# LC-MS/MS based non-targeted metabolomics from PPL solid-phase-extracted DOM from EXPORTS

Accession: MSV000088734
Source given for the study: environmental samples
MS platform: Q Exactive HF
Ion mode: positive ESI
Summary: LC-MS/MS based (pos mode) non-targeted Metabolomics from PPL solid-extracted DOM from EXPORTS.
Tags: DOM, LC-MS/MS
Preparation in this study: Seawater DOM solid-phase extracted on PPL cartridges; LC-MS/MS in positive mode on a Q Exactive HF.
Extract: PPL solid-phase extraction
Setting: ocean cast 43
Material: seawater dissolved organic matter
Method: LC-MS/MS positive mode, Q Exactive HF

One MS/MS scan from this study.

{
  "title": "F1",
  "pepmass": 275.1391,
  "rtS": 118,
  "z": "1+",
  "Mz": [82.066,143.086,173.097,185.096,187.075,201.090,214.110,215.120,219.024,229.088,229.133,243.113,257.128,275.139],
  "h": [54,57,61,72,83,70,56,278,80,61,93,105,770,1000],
  "assignment": ["C5H8N+","C11H11+","C12H13O+","C13H13O+","","","","C13H15N2O+","","","","C14H15N2O2+","C15H17N2O2+","precursor"]
}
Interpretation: Best ion formula, uncertain: C15H19N2O3+. This ion alone may not settle the call. Confidence 0.65.
